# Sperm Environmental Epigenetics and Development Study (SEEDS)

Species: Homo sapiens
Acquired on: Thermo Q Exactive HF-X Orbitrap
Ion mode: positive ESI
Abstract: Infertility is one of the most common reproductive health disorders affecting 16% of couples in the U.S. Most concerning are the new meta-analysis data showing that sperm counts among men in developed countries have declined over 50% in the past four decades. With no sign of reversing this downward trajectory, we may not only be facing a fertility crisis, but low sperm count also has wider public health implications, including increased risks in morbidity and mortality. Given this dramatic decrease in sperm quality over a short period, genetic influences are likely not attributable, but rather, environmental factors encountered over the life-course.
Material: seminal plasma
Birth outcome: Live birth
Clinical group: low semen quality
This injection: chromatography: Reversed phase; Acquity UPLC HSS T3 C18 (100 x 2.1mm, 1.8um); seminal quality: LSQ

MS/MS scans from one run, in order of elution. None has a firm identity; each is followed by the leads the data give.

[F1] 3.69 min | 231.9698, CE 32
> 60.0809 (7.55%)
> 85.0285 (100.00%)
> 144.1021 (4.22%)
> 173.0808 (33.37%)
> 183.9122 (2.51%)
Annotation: Likely inorganic or metal-containing ion. A better scan would help confirm this. The spectrum may be mixed.

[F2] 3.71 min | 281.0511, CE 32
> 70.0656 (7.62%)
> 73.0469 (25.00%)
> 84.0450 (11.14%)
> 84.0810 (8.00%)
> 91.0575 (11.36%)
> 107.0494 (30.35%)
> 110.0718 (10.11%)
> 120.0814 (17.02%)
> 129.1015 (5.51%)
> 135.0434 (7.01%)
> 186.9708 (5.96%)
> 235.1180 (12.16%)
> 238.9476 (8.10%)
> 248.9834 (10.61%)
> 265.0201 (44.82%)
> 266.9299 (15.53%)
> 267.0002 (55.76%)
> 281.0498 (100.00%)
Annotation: Likely siloxane background ion.

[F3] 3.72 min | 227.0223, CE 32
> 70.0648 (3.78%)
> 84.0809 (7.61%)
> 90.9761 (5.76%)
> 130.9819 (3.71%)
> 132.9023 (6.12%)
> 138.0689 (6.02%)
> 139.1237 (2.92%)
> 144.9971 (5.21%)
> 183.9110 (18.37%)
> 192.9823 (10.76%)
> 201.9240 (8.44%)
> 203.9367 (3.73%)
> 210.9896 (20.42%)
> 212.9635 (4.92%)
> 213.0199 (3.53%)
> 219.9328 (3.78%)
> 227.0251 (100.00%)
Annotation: Likely inorganic or metal-containing ion. The spectrum may be mixed.

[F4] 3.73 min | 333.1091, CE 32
> 139.0842 (42.92%) = C5H12N2NaO+
> 196.0981 (5.20%)
> 203.0480 (5.24%) = C7H11N2O3S+
> 221.1275 (3.45%)
> 267.1318 (5.13%) = C11H20N2NaO4+ (loss of H2O2S)
> 315.1938 (4.20%)
> 333.1083 (100.00%) = precursor
Annotation: Likely formula C11H22N2O6S ([M+Na]+, ion C11H22N2NaO6S+). Likely class: Carboxylic acids and derivatives. A better scan would help confirm this.
Chance of each structure for C11H22N2O6S [M+Na]+: CC(C)(CO)C(O)C(=O)NCCC(=O)NCCS(=O)O (in silico): 18%; something else: 82%

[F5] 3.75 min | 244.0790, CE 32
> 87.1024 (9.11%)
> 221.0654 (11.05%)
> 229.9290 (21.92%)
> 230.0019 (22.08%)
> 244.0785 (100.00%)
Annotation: Composition C8H15NNaO6+; not identified further. A better scan would help confirm this.

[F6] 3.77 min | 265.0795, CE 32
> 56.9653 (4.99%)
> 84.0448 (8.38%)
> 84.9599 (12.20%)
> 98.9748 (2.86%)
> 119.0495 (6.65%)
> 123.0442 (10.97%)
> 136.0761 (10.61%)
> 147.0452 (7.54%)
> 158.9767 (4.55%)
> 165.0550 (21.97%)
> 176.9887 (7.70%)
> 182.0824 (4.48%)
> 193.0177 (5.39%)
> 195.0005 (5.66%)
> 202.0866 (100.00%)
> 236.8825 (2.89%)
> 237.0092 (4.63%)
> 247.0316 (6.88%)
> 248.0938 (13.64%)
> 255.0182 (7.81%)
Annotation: Composition C10H14N2NaO5+; not identified further. A better scan would help confirm this. Much of the strong signal is not assigned to this ion.

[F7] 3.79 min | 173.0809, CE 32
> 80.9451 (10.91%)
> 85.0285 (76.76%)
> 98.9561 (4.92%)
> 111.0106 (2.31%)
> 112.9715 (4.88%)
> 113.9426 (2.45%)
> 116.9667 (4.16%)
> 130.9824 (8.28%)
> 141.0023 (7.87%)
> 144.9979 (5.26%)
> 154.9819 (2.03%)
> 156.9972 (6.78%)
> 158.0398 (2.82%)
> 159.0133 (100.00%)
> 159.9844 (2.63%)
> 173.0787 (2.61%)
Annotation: Composition C8H13O4+; not identified further. A better scan would help confirm this. Much of the strong signal is not assigned to this ion. The spectrum may be mixed.

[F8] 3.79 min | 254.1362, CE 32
> 107.0102 (5.26%) = C4H4NaO2+
> 195.0629 (100.00%) = C8H12NaO4+ (loss of C3H9N)
> 254.1378 (12.24%) = precursor
Annotation: Tentatively the lipid CAR 4:0 (C11H21NO4, [M+Na]+).

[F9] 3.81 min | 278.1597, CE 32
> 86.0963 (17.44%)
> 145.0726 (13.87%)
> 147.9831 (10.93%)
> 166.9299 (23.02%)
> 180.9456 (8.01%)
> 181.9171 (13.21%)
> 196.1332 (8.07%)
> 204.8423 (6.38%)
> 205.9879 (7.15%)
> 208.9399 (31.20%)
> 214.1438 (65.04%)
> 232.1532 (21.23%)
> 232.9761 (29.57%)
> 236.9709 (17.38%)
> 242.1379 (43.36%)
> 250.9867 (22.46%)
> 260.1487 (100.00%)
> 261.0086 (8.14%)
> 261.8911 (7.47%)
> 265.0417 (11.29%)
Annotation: Composition C12H24NO6+; not identified further. A better scan would help confirm this.

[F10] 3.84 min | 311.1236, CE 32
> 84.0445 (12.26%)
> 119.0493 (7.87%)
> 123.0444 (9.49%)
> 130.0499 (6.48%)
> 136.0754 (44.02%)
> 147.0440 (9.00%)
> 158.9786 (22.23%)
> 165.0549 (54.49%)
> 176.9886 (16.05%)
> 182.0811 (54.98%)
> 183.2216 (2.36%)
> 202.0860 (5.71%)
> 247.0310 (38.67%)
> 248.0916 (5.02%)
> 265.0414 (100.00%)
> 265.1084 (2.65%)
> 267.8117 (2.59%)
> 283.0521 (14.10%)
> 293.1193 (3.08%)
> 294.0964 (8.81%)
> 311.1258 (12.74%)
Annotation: Tentatively Glutamyltyrosine, NC(CCC(=O)NC(Cc1ccc(O)cc1)C(=O)O)C(=O)O (C14H18N2O6, [M+H]+). The spectrum may be mixed.

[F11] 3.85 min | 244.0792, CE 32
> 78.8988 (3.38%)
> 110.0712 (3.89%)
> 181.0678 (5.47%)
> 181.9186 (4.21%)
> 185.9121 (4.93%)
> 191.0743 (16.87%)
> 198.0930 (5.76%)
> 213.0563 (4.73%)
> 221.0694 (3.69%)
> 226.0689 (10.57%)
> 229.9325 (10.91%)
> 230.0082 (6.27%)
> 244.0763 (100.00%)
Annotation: Neutral losses: H2O to 226.0689. Low-mass fragments fit 110.0712 C5H8N3+.

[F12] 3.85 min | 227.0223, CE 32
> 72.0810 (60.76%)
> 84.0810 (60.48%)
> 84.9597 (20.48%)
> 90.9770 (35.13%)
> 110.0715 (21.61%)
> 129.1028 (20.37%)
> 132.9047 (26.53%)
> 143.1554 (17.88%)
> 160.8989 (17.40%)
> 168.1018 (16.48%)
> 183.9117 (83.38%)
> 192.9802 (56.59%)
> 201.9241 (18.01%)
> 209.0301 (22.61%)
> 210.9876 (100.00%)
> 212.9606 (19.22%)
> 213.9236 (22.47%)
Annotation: Likely inorganic or metal-containing ion. The spectrum may be mixed.

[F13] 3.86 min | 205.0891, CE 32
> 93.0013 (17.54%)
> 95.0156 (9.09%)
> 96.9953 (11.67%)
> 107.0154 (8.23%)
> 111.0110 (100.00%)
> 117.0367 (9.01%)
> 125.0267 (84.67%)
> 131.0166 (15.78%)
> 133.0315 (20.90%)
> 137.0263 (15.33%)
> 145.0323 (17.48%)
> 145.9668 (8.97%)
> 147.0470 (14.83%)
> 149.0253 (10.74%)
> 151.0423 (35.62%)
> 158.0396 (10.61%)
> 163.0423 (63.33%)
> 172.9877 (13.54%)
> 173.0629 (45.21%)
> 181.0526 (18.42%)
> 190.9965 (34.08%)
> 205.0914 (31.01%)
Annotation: Neutral losses: CH4O to 173.0629, C3H6 to 163.0423, C5H8 to 137.0263. Tentative formulas, best first: C9H17O3S+ (score 0.89, explains 68%). Assuming C9H17O3S+: assigned ions: 173.0629 C8H13O2S+, 163.0423 C6H11O3S+, 151.0423 C5H11O3S+, 147.0470 C6H11O2S+, 145.0323 C6H9O2S+, 137.0263 C4H9O3S+, 133.0315 C5H9O2S+, 131.0166 C5H7O2S+, 125.0267 C3H9O3S+, 117.0367 C5H9OS+, 111.0110 C2H7O3S+, 107.0154 C3H7O2S+, 96.9953 CH5O3S+, 95.0156 C2H7O2S+, 93.0013 C2H5O2S+.

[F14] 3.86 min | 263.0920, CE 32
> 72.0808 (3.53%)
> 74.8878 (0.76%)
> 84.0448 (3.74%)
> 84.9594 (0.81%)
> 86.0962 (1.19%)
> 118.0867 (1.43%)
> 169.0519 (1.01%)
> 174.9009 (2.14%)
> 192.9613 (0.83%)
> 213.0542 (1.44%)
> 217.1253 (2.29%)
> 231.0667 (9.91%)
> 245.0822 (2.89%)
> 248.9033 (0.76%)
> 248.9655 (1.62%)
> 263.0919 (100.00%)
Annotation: Neutral losses: H2O to 245.0822, CH4O to 231.0667. Low-mass fragments fit 118.0867 C5H12NO2+, 86.0962 C5H12N+, 84.0448 C4H6NO+, 72.0808 C4H10N+.

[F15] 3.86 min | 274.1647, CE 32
> 60.0809 (6.23%) = C3H10N+
> 71.0494 (19.56%) = C4H7O+
> 84.0810 (3.69%) = C5H10N+
> 85.0284 (35.60%) = C4H5O2+
> 105.9880 (2.58%)
> 113.0596 (25.90%) = C6H9O2+
> 117.1592 (2.31%)
> 120.0810 (22.52%) = C8H10N+
> 121.0283 (10.23%) = C7H5O2+
> 131.0710 (5.16%) = C6H11O3+
> 144.1024 (3.67%) = C7H14NO2+
> 150.0569 (2.89%)
> 151.0381 (2.82%)
> 167.0334 (4.82%)
> 197.0421 (3.65%)
> 215.0924 (14.51%) = C10H15O5+ (loss of C3H9N)
> 244.0991 (3.14%)
> 259.8991 (3.22%)
> 274.1647 (100.00%) = precursor
Annotation: Tentatively the lipid CAR 6:1;O (C13H23NO5, [M+H]+).

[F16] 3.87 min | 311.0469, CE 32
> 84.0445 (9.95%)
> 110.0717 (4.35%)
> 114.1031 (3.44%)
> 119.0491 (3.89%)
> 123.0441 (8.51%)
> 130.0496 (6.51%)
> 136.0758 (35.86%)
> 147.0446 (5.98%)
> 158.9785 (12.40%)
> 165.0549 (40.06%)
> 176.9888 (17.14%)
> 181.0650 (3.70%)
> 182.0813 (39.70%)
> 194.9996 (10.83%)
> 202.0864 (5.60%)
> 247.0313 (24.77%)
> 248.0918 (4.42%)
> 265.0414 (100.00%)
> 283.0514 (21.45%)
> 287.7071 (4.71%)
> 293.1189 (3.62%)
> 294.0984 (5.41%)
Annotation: Neutral losses: CO to 283.0514, CH2O2 to 265.0414, CH2O2 + H2O to 247.0313. Low-mass fragments fit 130.0496 C5H8NO3+, 84.0445 C4H6NO+.

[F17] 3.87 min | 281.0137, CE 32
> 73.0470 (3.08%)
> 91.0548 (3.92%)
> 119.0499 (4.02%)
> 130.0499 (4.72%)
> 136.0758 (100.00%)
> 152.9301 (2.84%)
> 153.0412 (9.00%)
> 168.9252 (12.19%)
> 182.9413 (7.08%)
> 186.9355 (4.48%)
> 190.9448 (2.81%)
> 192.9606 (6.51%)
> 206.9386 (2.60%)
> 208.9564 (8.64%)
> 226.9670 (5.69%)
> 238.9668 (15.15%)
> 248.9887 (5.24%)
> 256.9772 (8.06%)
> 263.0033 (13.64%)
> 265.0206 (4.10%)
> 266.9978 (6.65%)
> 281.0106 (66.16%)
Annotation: Likely inorganic or metal-containing ion. A better scan would help confirm this.

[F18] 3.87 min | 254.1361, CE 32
> 55.9350 (3.49%)
> 107.0111 (4.48%) = C4H4NaO2+
> 121.0841 (8.28%)
> 195.0629 (100.00%) = C8H12NaO4+ (loss of C3H9N)
> 208.0955 (4.19%) = C9H15NNaO3+ (loss of C2H6O)
> 254.1350 (12.41%) = precursor
Annotation: Tentative composition C11H21NNaO4+.

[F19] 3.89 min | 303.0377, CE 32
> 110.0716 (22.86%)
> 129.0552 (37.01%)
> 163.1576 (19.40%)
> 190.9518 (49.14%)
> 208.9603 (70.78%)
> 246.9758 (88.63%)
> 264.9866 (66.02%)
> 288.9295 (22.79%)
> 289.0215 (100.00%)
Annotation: Neutral losses: C4H8 to 246.9758. Tentative formulas, best first: C10H12N2O7P+ (score 0.54, explains 54%). Top candidate: [M+H]+ of C10H11N2O7P. Assuming C10H12N2O7P+: fragments: 289.0215 C9H10N2O7P+, 246.9758 C6H4N2O7P+, 208.9603 C3H2N2O7P+, 129.0552 C6H9O3+.

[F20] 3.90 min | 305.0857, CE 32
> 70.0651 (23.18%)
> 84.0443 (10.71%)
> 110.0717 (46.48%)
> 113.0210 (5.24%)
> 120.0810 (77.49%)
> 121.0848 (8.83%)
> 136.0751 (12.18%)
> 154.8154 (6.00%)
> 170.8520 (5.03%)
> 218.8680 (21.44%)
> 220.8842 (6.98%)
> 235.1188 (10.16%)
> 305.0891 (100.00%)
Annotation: Low-mass fragments fit 110.0717 C5H8N3+, 84.0443 C4H6NO+, 70.0651 C4H8N+. Tentative formulas, best first: C11H14N4NaO5+ (score 0.19, explains 61%). The spectrum may be mixed.

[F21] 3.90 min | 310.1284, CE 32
> 85.0284 (10.50%) = C4H5O2+
> 91.0551 (9.17%) = C7H7+
> 97.0285 (7.80%) = C5H5O2+
> 110.0722 (11.87%)
> 120.0804 (48.05%) = C8H10N+
> 130.0491 (30.00%) = C5H8NO3+
> 132.0808 (31.98%) = C9H10N+
> 136.0760 (61.91%) = C8H10NO+
> 144.0819 (7.26%)
> 147.0765 (63.72%)
> 166.0875 (32.91%)
> 176.9899 (6.77%)
> 178.0877 (12.46%)
> 198.0916 (19.68%) = C13H12NO+
> 244.0972 (35.57%) = C14H14NO3+ (loss of CH6O3)
> 246.1119 (8.92%) = C14H16NO3+ (loss of CH2O2 + H2O)
> 264.1242 (53.47%) = C14H18NO4+ (loss of CH2O2)
> 265.0418 (40.84%)
> 281.7490 (7.53%)
> 283.0555 (10.11%)
> 292.1188 (60.50%) = C15H18NO5+ (loss of H2O)
> 310.1296 (100.00%) = precursor
Annotation: Composition C15H20NO6+; not identified further. Likely class: Carboxylic acids and derivatives.
Chance of each structure for C15H21NO7 [M+H-H2O]+: O=CC(NC(Cc1ccccc1)C(=O)O)C(O)C(O)C(O)CO: 19%; something else: 81%

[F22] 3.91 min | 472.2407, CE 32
> 70.0652 (28.71%) = C4H8N+
> 84.0443 (9.06%) = C4H6NO+
> 84.0808 (34.67%) = C5H10N+
> 86.0964 (15.08%) = C5H12N+
> 101.0707 (7.79%) = C4H9N2O+
> 110.0716 (30.64%) = C5H8N3+
> 129.1023 (100.00%) = C6H13N2O+
> 139.0867 (7.40%) = C7H11N2O+
> 187.1089 (6.47%) = C8H15N2O3+
> 187.1441 (27.54%) = C9H19N2O2+
> 188.1495 (6.32%)
> 222.1238 (15.71%) = C11H16N3O2+
> 225.1684 (4.51%)
> 233.1141 (6.48%) = C9H17N2O5+
> 240.1347 (40.62%) = C11H18N3O3+
> 272.1243 (6.77%) = C11H18N3O5+
> 337.1502 (6.54%) = C15H21N4O5+
> 355.1595 (28.27%)
> 373.1705 (7.58%)
> 426.2339 (5.78%) = C19H32N5O6+ (loss of CH2O2)
> 454.2347 (5.06%)
> 472.2430 (59.57%) = precursor
Annotation: Likely formula C20H33N5O8 ([M+H]+, ion C20H34N5O8+).
Chance of each structure for C20H35N5O9 [M+H-H2O]+: CC(C)C(NC(=O)C(CC(=O)O)NC(=O)C(CCCCN)NC(=O)C(N)CCC(=O)O)C(=O)O (in silico): 15%; something else: 85%
